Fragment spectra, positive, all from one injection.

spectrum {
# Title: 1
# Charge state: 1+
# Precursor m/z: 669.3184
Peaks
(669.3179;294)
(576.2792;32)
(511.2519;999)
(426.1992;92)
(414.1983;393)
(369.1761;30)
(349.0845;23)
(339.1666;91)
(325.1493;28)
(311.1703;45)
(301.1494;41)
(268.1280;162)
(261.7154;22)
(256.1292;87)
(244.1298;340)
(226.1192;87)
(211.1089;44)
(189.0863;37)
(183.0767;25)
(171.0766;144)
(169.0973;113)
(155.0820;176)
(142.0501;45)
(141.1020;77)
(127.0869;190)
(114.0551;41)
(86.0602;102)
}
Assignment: Fragments with one fitting formula: 171.0766 C7H11N2O3+, 169.0973 C8H13N2O2+, 155.0820 C7H11N2O2+, 127.0869 C6H11N2O+, 86.0602 C4H8NO+. No formula scored well. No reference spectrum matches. Retention time: 37 s.

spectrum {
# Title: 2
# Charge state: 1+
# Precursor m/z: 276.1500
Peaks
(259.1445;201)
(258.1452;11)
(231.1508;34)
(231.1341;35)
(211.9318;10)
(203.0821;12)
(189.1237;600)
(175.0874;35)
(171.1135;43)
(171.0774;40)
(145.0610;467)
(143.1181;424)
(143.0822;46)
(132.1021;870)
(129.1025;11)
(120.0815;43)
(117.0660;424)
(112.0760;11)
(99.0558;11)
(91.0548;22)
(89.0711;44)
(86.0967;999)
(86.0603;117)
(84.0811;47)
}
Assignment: Fragments with one fitting formula: 143.1181 C7H15N2O+, 117.0660 C4H9N2O2+, 86.0967 C5H12N+. No formula scored well. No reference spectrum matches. Retention time: 44 s.

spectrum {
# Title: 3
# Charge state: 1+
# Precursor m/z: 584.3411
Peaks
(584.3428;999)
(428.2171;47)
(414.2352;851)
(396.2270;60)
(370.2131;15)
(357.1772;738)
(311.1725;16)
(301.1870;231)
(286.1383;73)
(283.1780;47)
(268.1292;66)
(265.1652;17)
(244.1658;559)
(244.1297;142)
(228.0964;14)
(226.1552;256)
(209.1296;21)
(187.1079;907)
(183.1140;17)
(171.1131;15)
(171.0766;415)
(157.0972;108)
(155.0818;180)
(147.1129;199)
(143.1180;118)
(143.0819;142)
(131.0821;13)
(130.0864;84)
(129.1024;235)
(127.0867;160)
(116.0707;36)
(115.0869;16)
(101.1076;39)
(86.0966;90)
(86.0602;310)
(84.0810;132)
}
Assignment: Fragments with one fitting formula: 171.0766 C7H11N2O3+, 157.0972 C7H13N2O2+, 155.0818 C7H11N2O2+, 147.1129 C6H15N2O2+, 143.1180 C7H15N2O+, 143.0819 C6H11N2O2+, 130.0864 C6H12NO2+, 129.1024 C6H13N2O+, 127.0867 C6H11N2O+, 86.0966 C5H12N+, 86.0602 C4H8NO+, 84.0810 C5H10N+. No formula scored well. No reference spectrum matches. Retention time: 45 s.

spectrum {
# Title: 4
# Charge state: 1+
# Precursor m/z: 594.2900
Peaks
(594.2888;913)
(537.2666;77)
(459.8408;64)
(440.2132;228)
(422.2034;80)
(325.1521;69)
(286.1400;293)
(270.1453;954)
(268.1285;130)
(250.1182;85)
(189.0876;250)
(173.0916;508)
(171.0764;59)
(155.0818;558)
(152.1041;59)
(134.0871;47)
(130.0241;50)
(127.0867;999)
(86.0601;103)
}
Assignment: [M+H]+ of C26H39N7O9; a weak lead is NCC(=O)N1CCCC1C(=O)N1CC(O)CC1C(=O)NCC(=O)N1CCCC1C(=O)N1CC(O)CC1C(=O)NCC=O or something close to it. Estimated probability 0.51. Retention time: 46 s.
Peaks: m/z 86.0601 C4H8NO+; m/z 127.0867 C6H11N2O+; m/z 130.0241 C3H4N3O3+; m/z 152.1041 C4H14N3O3+; m/z 155.0818 C7H11N2O2+; m/z 171.0764 C7H11N2O3+; m/z 173.0916 C7H13N2O3+; m/z 250.1182 C12H16N3O3+; m/z 268.1285 C12H18N3O4+; m/z 286.1400 C12H20N3O5+; m/z 422.2034 C19H28N5O6+; m/z 440.2132 C19H30N5O7+; m/z 537.2666 C24H37N6O8+; m/z 594.2888 C26H40N7O9+ precursor

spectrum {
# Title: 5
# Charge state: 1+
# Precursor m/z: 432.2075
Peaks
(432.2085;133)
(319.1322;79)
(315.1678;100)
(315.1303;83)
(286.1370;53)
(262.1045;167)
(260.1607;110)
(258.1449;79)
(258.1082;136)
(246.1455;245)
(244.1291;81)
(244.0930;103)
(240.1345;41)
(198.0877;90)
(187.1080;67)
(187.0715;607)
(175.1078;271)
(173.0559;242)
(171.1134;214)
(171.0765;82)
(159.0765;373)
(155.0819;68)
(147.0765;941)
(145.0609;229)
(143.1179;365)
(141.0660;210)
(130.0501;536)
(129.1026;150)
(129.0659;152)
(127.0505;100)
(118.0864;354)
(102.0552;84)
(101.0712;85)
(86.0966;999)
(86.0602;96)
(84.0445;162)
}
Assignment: Ion C17H30N5O8+, likely [M+H]+ of C17H29N5O8; structure open. This scan alone may not settle the call. Estimated probability 0.75. Retention time: 38 s.
Peaks: m/z 84.0445 C4H6NO+; m/z 86.0602 C4H8NO+; m/z 86.0966 C5H12N+; m/z 101.0712 C4H9N2O+; m/z 102.0552 C4H8NO2+; m/z 118.0864 C5H12NO2+; m/z 127.0505 C5H7N2O2+; m/z 129.0659 C5H9N2O2+; m/z 129.1026 C6H13N2O+; m/z 130.0501 C5H8NO3+; m/z 141.0660 C6H9N2O2+; m/z 143.1179 C7H15N2O+; m/z 145.0609 C5H9N2O3+; m/z 147.0765 C5H11N2O3+; m/z 155.0819 C7H11N2O2+; m/z 159.0765 C6H11N2O3+; m/z 171.0765 C7H11N2O3+; m/z 171.1134 C8H15N2O2+; m/z 173.0559 C6H9N2O4+; m/z 175.1078 C7H15N2O3+; m/z 187.0715 C7H11N2O4+; m/z 187.1080 C8H15N2O3+; m/z 198.0877 C8H12N3O3+; m/z 240.1345 C11H18N3O3+; m/z 244.0930 C9H14N3O5+; m/z 244.1291 C10H18N3O4+; m/z 246.1455 C10H20N3O4+; m/z 258.1082 C10H16N3O5+; m/z 258.1449 C11H20N3O4+; m/z 260.1607 C11H22N3O4+; m/z 262.1045 C9H16N3O6+; m/z 286.1370 C7H20N5O7+; m/z 315.1303 C12H19N4O6+; m/z 432.2085 C17H30N5O8+ precursor

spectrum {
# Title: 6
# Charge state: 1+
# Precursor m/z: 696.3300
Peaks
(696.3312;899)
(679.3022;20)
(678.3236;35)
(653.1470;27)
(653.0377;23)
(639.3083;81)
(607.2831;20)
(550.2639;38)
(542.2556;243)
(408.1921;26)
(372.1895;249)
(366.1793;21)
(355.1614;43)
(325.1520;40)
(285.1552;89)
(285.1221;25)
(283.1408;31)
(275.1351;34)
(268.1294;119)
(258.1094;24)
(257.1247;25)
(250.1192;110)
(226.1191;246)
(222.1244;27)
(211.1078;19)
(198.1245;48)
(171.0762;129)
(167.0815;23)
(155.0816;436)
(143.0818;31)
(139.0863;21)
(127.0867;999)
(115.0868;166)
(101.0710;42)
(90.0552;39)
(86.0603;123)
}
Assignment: Ion C29H46N9O11+, likely [M+H]+ of C29H45N9O11; structure open. Estimated probability 0.85. Retention time: 37 s.
Peaks: m/z 86.0603 C4H8NO+; m/z 101.0710 C4H9N2O+; m/z 115.0868 C5H11N2O+; m/z 127.0867 C6H11N2O+; m/z 155.0816 C7H11N2O2+; m/z 171.0762 C7H11N2O3+; m/z 198.1245 C9H16N3O2+; m/z 226.1191 C10H16N3O3+; m/z 250.1192 C12H16N3O3+; m/z 268.1294 C12H18N3O4+; m/z 639.3083 C27H43N8O10+; m/z 696.3312 C29H46N9O11+ precursor
Structure candidates for C29H45N9O11 [M+H]+, most likely first: 21% CC(NC(=O)CNC(=O)C(CCC(N)=O)NC(=O)C1CCCN1C(=O)CNC(=O)C1CC(O)CN1C(=O)C1CCCN1C(=O)CN)C(=O)O (in silico); 79% not listed

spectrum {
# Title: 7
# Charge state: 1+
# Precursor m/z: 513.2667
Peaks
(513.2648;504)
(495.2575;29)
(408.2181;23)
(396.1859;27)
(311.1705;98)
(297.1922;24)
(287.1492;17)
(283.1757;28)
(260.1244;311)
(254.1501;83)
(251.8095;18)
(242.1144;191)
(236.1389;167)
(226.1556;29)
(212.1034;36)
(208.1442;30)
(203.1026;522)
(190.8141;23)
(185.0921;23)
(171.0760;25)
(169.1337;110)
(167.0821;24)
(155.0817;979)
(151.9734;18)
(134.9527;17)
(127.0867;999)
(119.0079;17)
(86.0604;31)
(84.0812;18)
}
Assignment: [M+H]+ of C22H36N6O8; probably CC(C)C(NC(=O)C1CCCN1C(=O)CN)C(=O)NCC(=O)N1CCCC1C(=O)NC(CO)C(=O)O or a near isomer. Likely class: Polypeptides. Estimated probability 0.72. Retention time: 47 s.
Peaks: m/z 127.0867 C6H11N2O+; m/z 155.0817 C7H11N2O2+; m/z 169.1337 C9H17N2O+; m/z 203.1026 C8H15N2O4+; m/z 236.1389 C12H18N3O2+; m/z 242.1144 C10H16N3O4+; m/z 254.1501 C12H20N3O3+; m/z 260.1244 C10H18N3O5+; m/z 513.2648 C22H37N6O8+ precursor
Structure candidates for C22H36N6O8 [M+H]+, most likely first: 72% CC(C)C(NC(=O)C1CCCN1C(=O)CN)C(=O)NCC(=O)N1CCCC1C(=O)NC(CO)C(=O)O; 28% not listed

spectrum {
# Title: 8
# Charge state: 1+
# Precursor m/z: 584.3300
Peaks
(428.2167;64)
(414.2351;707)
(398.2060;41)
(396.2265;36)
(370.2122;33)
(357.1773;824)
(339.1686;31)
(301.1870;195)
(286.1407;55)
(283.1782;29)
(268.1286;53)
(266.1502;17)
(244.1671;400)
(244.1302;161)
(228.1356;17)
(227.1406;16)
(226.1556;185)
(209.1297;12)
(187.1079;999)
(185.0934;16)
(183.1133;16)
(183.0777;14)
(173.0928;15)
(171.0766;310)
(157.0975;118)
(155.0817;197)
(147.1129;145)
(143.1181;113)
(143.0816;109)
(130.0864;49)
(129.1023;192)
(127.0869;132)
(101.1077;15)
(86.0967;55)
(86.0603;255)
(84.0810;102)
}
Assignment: Fragments with one fitting formula: 171.0766 C7H11N2O3+, 157.0975 C7H13N2O2+, 155.0817 C7H11N2O2+, 147.1129 C6H15N2O2+, 143.1181 C7H15N2O+, 143.0816 C6H11N2O2+, 129.1023 C6H13N2O+, 127.0869 C6H11N2O+, 86.0967 C5H12N+, 86.0603 C4H8NO+, 84.0810 C5H10N+. Formula candidates: C27H46N5O9+ (score 0.15, explains 100%). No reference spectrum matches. Retention time: 43 s.

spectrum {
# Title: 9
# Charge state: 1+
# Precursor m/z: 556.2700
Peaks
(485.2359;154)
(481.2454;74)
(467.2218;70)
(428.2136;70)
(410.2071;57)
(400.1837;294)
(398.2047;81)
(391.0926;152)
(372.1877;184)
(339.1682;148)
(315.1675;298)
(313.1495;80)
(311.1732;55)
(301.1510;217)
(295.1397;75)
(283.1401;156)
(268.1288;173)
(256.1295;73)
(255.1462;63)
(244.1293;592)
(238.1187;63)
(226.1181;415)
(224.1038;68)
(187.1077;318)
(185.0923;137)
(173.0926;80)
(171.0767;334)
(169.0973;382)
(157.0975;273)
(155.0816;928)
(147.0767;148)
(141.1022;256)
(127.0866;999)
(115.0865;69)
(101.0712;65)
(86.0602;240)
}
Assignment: Fragments with one fitting formula: 173.0926 C7H13N2O3+, 171.0767 C7H11N2O3+, 169.0973 C8H13N2O2+, 157.0975 C7H13N2O2+, 155.0816 C7H11N2O2+, 147.0767 C5H11N2O3+, 141.1022 C7H13N2O+, 127.0866 C6H11N2O+, 115.0865 C5H11N2O+, 101.0712 C4H9N2O+, 86.0602 C4H8NO+. No formula scored well. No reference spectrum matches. Retention time: 34 s.

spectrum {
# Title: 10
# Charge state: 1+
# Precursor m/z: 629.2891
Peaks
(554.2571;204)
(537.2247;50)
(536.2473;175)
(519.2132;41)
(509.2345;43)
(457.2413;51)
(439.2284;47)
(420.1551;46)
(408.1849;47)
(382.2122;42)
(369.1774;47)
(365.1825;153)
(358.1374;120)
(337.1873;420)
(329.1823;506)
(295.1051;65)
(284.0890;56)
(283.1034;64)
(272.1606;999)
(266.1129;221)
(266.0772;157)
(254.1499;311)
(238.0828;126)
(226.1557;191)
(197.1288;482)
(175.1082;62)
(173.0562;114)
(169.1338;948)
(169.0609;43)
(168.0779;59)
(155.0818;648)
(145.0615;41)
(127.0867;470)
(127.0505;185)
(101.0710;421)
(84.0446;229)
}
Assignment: Ion C25H41N8O11+, likely [M+H]+ of C25H40N8O11; structure open. Estimated probability 0.82. Retention time: 43 s.
Peaks: m/z 84.0446 C4H6NO+; m/z 101.0710 C4H9N2O+; m/z 127.0505 C5H7N2O2+; m/z 127.0867 C6H11N2O+; m/z 145.0615 C5H9N2O3+; m/z 155.0818 C7H11N2O2+; m/z 169.0609 C7H9N2O3+; m/z 169.1338 C9H17N2O+; m/z 173.0562 C6H9N2O4+; m/z 175.1082 C7H15N2O3+; m/z 197.1288 C10H17N2O2+; m/z 226.1557 C11H20N3O2+; m/z 254.1499 C12H20N3O3+; m/z 266.0772 C11H12N3O5+; m/z 266.1129 C12H16N3O4+; m/z 272.1606 C12H22N3O4+; m/z 382.2122 C22H28N3O3+; m/z 509.2345 C22H33N6O8+; m/z 536.2473 C23H34N7O8+; m/z 537.2247 C18H33N8O11+; m/z 554.2571 C23H36N7O9+
Structure candidates for C25H40N8O11 [M+H]+, most likely first: 17% CC(C)C(NC(=O)C1CCCN1C(=O)CNC(=O)C(CCC(N)=O)NC(=O)C(CC(=O)O)NC(=O)CN)C(=O)NCC(=O)O (in silico); 83% not listed

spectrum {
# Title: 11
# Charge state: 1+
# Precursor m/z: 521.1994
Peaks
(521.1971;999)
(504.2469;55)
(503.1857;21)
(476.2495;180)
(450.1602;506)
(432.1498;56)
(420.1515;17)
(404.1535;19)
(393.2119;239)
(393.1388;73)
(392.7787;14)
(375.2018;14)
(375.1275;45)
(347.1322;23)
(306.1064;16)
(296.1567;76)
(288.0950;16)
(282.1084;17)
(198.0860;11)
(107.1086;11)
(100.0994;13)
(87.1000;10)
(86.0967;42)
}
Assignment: Ion C20H30N6NaO9+, likely [M+Na]+ of C20H30N6O9; structure open. Estimated probability 0.86. Retention time: 45 s.
Peaks: m/z 86.0967 C5H12N+; m/z 296.1567 C9H22N5O6+; m/z 393.1388 C15H22N4NaO7+; m/z 450.1602 C17H25N5NaO8+; m/z 503.1857 C20H28N6NaO8+; m/z 521.1971 C20H30N6NaO9+ precursor

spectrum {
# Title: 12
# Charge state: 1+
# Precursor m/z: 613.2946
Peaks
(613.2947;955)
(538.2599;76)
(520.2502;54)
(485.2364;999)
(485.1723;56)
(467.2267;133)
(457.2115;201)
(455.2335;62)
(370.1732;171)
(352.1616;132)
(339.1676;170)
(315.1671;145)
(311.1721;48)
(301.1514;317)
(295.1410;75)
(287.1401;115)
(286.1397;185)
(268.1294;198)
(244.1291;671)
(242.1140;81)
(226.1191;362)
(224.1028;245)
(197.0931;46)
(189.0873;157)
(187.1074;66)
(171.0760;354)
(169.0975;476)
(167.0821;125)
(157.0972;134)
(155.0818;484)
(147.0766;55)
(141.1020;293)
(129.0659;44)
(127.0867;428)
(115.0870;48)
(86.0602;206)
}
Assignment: Ion C25H41N8O10+, likely [M+H]+ of C25H40N8O10; structure open. Likely class: Polypeptides. Estimated probability 0.83. Retention time: 36 s.
Peaks: m/z 86.0602 C4H8NO+; m/z 115.0870 C5H11N2O+; m/z 127.0867 C6H11N2O+; m/z 129.0659 C5H9N2O2+; m/z 141.1020 C7H13N2O+; m/z 147.0766 C5H11N2O3+; m/z 155.0818 C7H11N2O2+; m/z 157.0972 C7H13N2O2+; m/z 167.0821 C8H11N2O2+; m/z 169.0975 C8H13N2O2+; m/z 171.0760 C7H11N2O3+; m/z 187.1074 C8H15N2O3+; m/z 189.0873 C7H13N2O4+; m/z 197.0931 C9H13N2O3+; m/z 224.1028 C10H14N3O3+; m/z 226.1191 C10H16N3O3+; m/z 244.1291 C10H18N3O4+; m/z 268.1294 C12H18N3O4+; m/z 286.1397 C12H20N3O5+; m/z 287.1401 C16H19N2O3+; m/z 339.1676 C15H23N4O5+; m/z 370.1732 C15H24N5O6+; m/z 485.1723 C17H25N8O9+; m/z 520.2502 C23H34N7O7+; m/z 538.2599 C23H36N7O8+; m/z 613.2947 C25H41N8O10+ precursor

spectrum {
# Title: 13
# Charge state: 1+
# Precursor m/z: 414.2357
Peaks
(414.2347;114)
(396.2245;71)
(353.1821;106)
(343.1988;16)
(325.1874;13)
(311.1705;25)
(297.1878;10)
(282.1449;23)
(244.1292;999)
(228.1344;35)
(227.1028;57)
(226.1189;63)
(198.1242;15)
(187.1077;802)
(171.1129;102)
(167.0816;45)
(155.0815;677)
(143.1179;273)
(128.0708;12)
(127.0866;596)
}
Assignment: [M+H]+ of C18H31N5O6; probably CC(N)C(=O)NC(C(=O)NCC(=O)N1CCCC1C(=O)NC(C)C(=O)O)C(C)C or a near isomer. Likely class: Polypeptides. Estimated probability 0.73. Retention time: 40 s.
Peaks: m/z 127.0866 C6H11N2O+; m/z 143.1179 C7H15N2O+; m/z 155.0815 C7H11N2O2+; m/z 167.0816 C8H11N2O2+; m/z 171.1129 C8H15N2O2+; m/z 187.1077 C8H15N2O3+; m/z 226.1189 C10H16N3O3+; m/z 227.1028 C10H15N2O4+; m/z 244.1292 C10H18N3O4+; m/z 353.1821 C16H25N4O5+; m/z 396.2245 C18H30N5O5+; m/z 414.2347 C18H32N5O6+ precursor
Structure candidates for C18H31N5O6 [M+H]+, most likely first: 73% CC(N)C(=O)NC(C(=O)NCC(=O)N1CCCC1C(=O)NC(C)C(=O)O)C(C)C; 27% not listed

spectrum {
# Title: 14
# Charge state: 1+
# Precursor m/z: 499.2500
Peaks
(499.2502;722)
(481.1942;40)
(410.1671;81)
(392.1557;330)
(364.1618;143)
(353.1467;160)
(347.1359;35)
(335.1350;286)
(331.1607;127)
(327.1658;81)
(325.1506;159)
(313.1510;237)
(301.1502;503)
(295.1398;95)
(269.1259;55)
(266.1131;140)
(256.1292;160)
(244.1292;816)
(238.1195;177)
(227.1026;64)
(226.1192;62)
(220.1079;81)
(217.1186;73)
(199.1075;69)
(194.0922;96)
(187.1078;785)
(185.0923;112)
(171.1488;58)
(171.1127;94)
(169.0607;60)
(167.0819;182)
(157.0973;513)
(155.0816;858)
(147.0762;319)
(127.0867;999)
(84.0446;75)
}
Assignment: Ion C21H35N6O8+, likely [M+H]+ of C21H34N6O8; structure open. This scan alone may not settle the call. Estimated probability 0.75. Retention time: 36 s.
Peaks: m/z 84.0446 C4H6NO+; m/z 127.0867 C6H11N2O+; m/z 147.0762 C5H11N2O3+; m/z 155.0816 C7H11N2O2+; m/z 157.0973 C7H13N2O2+; m/z 167.0819 C8H11N2O2+; m/z 169.0607 C7H9N2O3+; m/z 171.1127 C8H15N2O2+; m/z 171.1488 C9H19N2O+; m/z 185.0923 C8H13N2O3+; m/z 187.1078 C8H15N2O3+; m/z 194.0922 C9H12N3O2+; m/z 199.1075 C9H15N2O3+; m/z 217.1186 C9H17N2O4+; m/z 220.1079 C11H14N3O2+; m/z 226.1192 C10H16N3O3+; m/z 227.1026 C10H15N2O4+; m/z 238.1195 C11H16N3O3+; m/z 244.1292 C10H18N3O4+; m/z 256.1292 C11H18N3O4+; m/z 266.1131 C12H16N3O4+; m/z 301.1502 C12H21N4O5+; m/z 313.1510 C13H21N4O5+; m/z 325.1506 C14H21N4O5+; m/z 327.1658 C14H23N4O5+; m/z 331.1607 C13H23N4O6+; m/z 335.1350 C15H19N4O5+; m/z 353.1467 C15H21N4O6+; m/z 364.1618 C16H22N5O5+; m/z 410.1671 C17H24N5O7+; m/z 499.2502 C21H35N6O8+ precursor

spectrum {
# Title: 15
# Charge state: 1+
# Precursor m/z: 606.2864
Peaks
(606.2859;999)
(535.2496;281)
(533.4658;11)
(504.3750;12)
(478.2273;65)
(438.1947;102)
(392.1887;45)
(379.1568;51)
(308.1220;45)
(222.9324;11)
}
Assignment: Ion formula probably C25H41N7NaO9+. Estimated probability 0.60. Retention time: 45 s.

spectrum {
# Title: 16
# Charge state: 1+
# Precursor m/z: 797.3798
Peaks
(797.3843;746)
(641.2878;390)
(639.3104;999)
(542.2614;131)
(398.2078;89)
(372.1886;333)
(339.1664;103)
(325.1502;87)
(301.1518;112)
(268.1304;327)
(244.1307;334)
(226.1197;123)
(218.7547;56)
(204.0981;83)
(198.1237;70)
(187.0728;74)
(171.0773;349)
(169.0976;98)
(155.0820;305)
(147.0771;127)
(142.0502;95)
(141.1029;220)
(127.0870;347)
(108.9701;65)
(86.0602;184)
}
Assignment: Ion C33H53N10O13+, likely [M+H]+ of C33H52N10O13; structure open. Estimated probability 0.77. Retention time: 38 s.
Peaks: m/z 86.0602 C4H8NO+; m/z 127.0870 C6H11N2O+; m/z 141.1029 C7H13N2O+; m/z 142.0502 C6H8NO3+; m/z 147.0771 C5H11N2O3+; m/z 155.0820 C7H11N2O2+; m/z 169.0976 C8H13N2O2+; m/z 171.0773 C7H11N2O3+; m/z 187.0728 C8H7N6+; m/z 198.1237 C9H16N3O2+; m/z 204.0981 C7H14N3O4+; m/z 226.1197 C10H16N3O3+; m/z 244.1307 C11H14N7+; m/z 797.3843 C33H53N10O13+ precursor

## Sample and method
Organism: Pseudomonas sp. 1606 and Bacillus
Instrument: Q Exactive
Preparation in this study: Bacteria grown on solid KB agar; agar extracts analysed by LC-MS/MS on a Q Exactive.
Time: 24 h
Project: Pseud Bac interaction
